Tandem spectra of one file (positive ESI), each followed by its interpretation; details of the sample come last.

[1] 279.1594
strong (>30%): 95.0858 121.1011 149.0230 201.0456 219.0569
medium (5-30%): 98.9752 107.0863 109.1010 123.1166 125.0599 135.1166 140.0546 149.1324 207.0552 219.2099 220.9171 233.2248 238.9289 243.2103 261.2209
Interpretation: Likely formula C16H22O4 ([M+H]+, ion C16H23O4+). Class: Benzene and substituted derivatives. RT 20.9 min.
Ranked candidates for C16H22O4 [M+H]+: Dibutyl phthalate, CCCCOC(=O)c1ccccc1C(=O)OCCCC, p=0.30; Diisobutyl phthalate, CC(C)COC(=O)c1ccccc1C(=O)OCC(C)C, p=0.07; not listed, p=0.63
Peak formulas, by exact mass: 95.0858 C7H11+; 107.0863 C8H11+; 109.1010 C8H13+; 121.1011 C9H13+; 123.1166 C9H15+; 125.0599 C7H9O2+; 135.1166 C10H15+; 149.0230 C8H5O3+; 149.1324 C11H17+

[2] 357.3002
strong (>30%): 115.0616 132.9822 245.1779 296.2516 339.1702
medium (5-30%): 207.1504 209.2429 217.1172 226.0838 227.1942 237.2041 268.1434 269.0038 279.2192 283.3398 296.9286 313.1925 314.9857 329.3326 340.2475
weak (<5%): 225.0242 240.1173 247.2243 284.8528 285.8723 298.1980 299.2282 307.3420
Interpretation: Ion formula C21H41O4+; adduct and structure open. A better scan would help confirm this. Some main peaks are unassigned, so the spectrum may be mixed. RT 21.7 min.

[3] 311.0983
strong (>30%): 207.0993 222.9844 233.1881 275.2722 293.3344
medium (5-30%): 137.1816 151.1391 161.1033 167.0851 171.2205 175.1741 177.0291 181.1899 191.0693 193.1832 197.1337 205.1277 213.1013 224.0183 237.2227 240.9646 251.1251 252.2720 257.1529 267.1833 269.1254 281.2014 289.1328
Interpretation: Likely siloxane background ion. A better scan would help confirm this. RT 21.8 min.

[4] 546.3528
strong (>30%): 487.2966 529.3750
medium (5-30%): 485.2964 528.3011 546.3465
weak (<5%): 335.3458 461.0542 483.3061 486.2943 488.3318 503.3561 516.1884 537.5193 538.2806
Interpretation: Ion formula C26H54NNaO7P+; adduct and structure open. A better scan would help confirm this. Some main peaks are unassigned, so the spectrum may be mixed. RT 22.5 min.

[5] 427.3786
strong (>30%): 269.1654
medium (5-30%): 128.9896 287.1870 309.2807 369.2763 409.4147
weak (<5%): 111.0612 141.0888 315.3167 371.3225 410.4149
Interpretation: Ion formula C26H51O4+; adduct and structure open. A better scan would help confirm this. Some main peaks are unassigned, so the spectrum may be mixed. RT 23.5 min.

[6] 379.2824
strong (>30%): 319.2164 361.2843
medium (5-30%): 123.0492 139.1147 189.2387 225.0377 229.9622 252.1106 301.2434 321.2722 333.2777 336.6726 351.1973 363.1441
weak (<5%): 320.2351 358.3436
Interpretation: Ion formula C21H40NaO4+; adduct and structure open. Another ion of the same compound would help confirm this. RT 23.9 min.

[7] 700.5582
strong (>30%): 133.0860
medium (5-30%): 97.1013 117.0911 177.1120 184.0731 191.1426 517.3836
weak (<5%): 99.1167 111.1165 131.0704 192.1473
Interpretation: [M+NH4]+ of C36H74O11; a weak lead is CCCCCCCCCCCCCCCCOCCOCCOCCOCCOCCOCCOCCOCCOCCOCCO or something close to it. Class: Organooxygen compounds. RT 24.9 min.
Ranked candidates for C36H74O11 [M+NH4]+: CCCCCCCCCCCCCCCCOCCOCCOCCOCCOCCOCCOCCOCCOCCOCCO, p=0.49; not listed, p=0.51
Peak formulas, by exact mass: 97.1013 C7H13+; 117.0911 C6H13O2+; 131.0704 C6H11O3+; 133.0860 C6H13O3+; 177.1120 C8H17O4+; 191.1426 C13H19O+

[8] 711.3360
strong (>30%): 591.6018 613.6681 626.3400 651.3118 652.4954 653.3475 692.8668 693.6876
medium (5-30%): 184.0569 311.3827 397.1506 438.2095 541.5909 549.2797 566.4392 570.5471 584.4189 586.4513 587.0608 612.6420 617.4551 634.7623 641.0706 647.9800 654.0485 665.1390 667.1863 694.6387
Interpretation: Tentative composition C37H52NaO12+. RT 25.9 min.

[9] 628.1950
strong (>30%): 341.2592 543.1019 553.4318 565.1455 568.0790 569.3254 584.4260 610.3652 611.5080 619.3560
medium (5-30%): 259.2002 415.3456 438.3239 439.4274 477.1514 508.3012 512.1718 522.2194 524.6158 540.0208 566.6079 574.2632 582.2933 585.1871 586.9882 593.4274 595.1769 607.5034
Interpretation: Precursor loses HNCO to 585.1871. RT 28.2 min.

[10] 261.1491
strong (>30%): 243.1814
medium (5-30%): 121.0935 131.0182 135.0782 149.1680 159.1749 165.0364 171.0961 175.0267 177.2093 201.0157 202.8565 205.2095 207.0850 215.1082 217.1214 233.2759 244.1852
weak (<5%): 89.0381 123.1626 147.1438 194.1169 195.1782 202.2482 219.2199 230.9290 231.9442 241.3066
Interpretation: Precursor loses C2H6O to 215.1082. RT 28.8 min.

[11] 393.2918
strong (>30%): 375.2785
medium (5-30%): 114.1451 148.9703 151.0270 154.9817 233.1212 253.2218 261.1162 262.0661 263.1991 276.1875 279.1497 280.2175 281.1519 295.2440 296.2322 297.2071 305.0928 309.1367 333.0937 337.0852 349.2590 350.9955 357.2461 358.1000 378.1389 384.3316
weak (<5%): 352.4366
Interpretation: Ranked ion formulas (unconfirmed): C26H37N2O+ 0.49. RT 28.8 min.

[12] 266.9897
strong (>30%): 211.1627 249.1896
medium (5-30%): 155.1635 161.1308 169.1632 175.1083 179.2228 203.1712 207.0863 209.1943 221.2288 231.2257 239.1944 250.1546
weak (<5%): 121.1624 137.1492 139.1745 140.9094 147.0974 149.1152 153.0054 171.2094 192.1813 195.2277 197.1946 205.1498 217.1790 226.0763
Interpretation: Likely inorganic or metal-containing ion. A better scan would help confirm this. RT 28.9 min.

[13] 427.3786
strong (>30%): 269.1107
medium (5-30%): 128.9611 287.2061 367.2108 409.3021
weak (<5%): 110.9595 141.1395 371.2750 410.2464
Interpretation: Ion formula C26H51O4+; adduct and structure open. A better scan would help confirm this. Some main peaks are unassigned, so the spectrum may be mixed. RT 29.7 min.

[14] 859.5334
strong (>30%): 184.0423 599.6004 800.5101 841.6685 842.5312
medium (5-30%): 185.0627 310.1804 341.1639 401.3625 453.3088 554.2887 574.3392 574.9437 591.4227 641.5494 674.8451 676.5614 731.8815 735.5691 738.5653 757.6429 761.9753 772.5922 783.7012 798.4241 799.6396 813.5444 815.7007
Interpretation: Tentative composition C45H80O13P+. A better scan would help confirm this. RT 30.3 min.

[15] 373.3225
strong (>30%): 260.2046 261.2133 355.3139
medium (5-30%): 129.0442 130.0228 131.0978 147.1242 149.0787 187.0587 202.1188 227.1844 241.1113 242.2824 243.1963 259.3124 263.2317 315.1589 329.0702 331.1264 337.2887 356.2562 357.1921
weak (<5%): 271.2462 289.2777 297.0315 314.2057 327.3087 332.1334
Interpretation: Low-mass fragments fit 147.1242 C5H15N4O+, 129.0442 C8H5N2+. RT 30.8 min.

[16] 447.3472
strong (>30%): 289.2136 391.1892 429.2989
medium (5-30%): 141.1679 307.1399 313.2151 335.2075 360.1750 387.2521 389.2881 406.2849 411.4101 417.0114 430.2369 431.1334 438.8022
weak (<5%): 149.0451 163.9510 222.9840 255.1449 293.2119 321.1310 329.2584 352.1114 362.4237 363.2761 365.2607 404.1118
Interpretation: Tentative composition C28H47O4+. RT 30.8 min.

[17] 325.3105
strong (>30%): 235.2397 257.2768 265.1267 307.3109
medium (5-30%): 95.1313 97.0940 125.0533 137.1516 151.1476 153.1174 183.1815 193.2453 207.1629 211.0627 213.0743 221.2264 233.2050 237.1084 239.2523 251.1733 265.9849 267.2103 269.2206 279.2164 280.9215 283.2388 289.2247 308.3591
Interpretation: Tentative composition C21H41O2+. Some main peaks are unassigned, so the spectrum may be mixed. RT 31.7 min.

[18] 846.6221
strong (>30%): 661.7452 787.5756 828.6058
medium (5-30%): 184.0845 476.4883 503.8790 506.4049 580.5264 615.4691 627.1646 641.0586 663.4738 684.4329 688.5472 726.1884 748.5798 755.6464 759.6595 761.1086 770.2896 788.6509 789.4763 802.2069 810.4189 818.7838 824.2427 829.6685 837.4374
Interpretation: Tentative composition C46H89NO10P+. A better scan would help confirm this. RT 32.0 min.

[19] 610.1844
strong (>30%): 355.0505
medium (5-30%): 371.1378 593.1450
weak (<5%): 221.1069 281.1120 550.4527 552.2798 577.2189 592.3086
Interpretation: Likely siloxane background ion. A better scan would help confirm this. RT 32.4 min.

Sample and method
Sample origin: Homo sapiens
Mass spectrometer: LTQ Orbitrap Velos
Extract: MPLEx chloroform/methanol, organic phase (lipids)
Time: 0 h
Treatment: mock infection
Strain: Calu-3
Material: cultured lung cells, lipid extract
Method: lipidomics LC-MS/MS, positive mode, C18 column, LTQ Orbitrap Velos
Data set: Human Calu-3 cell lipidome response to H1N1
